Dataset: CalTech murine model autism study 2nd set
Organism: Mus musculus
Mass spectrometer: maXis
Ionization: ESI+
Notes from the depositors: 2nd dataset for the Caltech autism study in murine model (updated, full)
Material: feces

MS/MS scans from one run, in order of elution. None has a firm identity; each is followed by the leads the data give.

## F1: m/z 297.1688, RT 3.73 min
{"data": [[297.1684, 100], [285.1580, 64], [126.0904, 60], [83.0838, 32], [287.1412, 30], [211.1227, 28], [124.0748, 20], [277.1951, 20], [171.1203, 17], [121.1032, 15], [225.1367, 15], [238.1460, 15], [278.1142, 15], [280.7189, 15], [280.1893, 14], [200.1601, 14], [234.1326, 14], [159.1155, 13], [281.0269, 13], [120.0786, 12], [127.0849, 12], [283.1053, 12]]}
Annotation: By mass alone: 159.1155 C12H15+.

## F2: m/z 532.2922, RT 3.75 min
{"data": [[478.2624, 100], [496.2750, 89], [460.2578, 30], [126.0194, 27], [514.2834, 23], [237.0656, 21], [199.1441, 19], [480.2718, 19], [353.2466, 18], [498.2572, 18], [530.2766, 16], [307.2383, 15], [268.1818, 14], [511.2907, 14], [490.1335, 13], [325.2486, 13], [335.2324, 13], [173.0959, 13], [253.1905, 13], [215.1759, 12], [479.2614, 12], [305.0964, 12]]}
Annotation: Tentative composition C26H46NO8S+. This scan alone may not settle the call.

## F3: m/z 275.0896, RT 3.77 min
{"data": [[149.0585, 100, "C9H9O2+"], [275.0916, 86, "C15H15O5+ (precursor)"], [273.0747, 55], [121.0644, 52, "C8H9O+"], [123.0433, 30, "C7H7O2+"], [179.0336, 27, "C9H7O4+ (loss of C6H8O)"], [229.0852, 26, "C14H13O3+ (loss of CH2O2)"], [239.0672, 22], [215.0672, 19], [181.0453, 19], [255.0666, 18], [147.1156, 16], [228.1066, 16], [229.0652, 14], [211.1676, 13], [153.0545, 12, "C8H9O3+"], [211.0740, 12, "C14H11O2+ (loss of CH2O2 + H2O)"], [239.0454, 10], [122.0675, 10], [268.0984, 10], [121.1181, 9], [137.0705, 9]]}
Annotation: Tentative composition C15H15O5+.
Structure candidates for C15H14O5 [M+H]+, most likely first: 2-(3,5-dihydroxyphenyl)-3,4-dihydro-2H-chromene-5,7-diol, Oc1cc(O)cc(C2CCc3c(O)cc(O)cc3O2)c1 (9%) | 2-(2,6-dihydroxyphenyl)-3,4-dihydro-2H-chromene-5,7-diol, Oc1cc(O)c2c(c1)OC(c1c(O)cccc1O)CC2 (6%) | Luteoliflavan, Oc1cc(O)c2c(c1)OC(c1ccc(O)c(O)c1)CC2 (6%) | none of these (79%)

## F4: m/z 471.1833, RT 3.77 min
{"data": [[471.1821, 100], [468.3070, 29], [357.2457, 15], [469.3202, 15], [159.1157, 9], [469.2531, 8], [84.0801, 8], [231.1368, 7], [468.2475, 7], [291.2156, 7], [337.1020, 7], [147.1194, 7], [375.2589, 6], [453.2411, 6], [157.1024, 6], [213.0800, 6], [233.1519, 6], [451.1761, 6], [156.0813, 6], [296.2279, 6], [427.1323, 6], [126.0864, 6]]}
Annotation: Precursor loses HF to 451.1761. By mass alone: 159.1157 C12H15+, 84.0801 C5H10N+. Commonly read as 84.0801 (lysine or pipecolate immonium), though other structures fit.

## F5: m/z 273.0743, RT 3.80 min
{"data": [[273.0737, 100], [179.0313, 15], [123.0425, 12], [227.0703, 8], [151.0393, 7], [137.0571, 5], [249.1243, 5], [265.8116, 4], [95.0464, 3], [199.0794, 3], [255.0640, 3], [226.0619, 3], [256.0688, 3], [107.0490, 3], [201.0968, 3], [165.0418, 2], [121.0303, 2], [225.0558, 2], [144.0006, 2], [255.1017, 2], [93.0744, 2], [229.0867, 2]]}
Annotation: Ion C15H13O5+, likely [M+H]+ of C15H12O5; structure open.

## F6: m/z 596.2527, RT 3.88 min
{"data": [[462.2657, 100], [478.2547, 42], [460.2527, 36], [498.2850, 36, "C26H44NO6S+ (loss of H2O4S)"], [126.0202, 34], [480.2701, 33], [337.2479, 29], [463.2671, 27], [227.1399, 24], [335.2326, 18], [594.2397, 17], [593.3294, 17], [594.3400, 16], [199.1459, 16, "C15H19+"], [353.2475, 15], [479.2620, 14], [514.2955, 13, "C26H44NO9+ (loss of H2OS2)"], [496.2736, 13, "C23H46NO6S2+ (loss of C3O4)"], [211.1505, 12, "C13H23S+"], [481.2858, 12], [208.0663, 9], [345.1725, 9]]}
Annotation: [M+H]+ of C26H45NO10S2; a weak lead is 3-Sulfocholyltaurine, CC(CCC(=O)NCCS(=O)(=O)O)C1CCC2C3C(O)CC4CC(OS(=O)(=O)O)CCC4(C)C3CC(O)C12C or something close to it. Class: Steroids and steroid derivatives.
Structure candidates for C26H45NO10S2 [M+H]+, most likely first: 3-Sulfocholyltaurine, CC(CCC(=O)NCCS(=O)(=O)O)C1CCC2C3C(O)CC4CC(OS(=O)(=O)O)CCC4(C)C3CC(O)C12C (26%) | CC(CCC(=O)NCCS(=O)(=O)O)C1CCC2C3C(OS(=O)(=O)O)CC4CC(O)CCC4(C)C3CC(O)C12C (4%) | none of these (70%)

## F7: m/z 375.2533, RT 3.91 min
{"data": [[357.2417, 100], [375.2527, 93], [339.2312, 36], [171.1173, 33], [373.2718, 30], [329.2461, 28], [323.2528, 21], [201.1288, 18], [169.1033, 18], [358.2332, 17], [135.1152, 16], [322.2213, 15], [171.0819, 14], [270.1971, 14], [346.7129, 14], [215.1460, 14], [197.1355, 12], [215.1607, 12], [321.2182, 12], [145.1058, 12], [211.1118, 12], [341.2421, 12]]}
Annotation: Tentative composition C23H35O4+.

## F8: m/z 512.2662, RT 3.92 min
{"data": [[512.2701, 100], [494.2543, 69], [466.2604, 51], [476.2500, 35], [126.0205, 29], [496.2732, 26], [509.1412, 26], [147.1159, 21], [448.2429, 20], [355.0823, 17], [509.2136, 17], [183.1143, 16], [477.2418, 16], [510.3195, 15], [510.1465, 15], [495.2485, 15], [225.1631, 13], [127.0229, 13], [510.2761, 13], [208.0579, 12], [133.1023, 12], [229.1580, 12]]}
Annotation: Precursor loses H2O to 494.2543, CH2O2 to 466.2604. By mass alone: 147.1159 C11H15+.
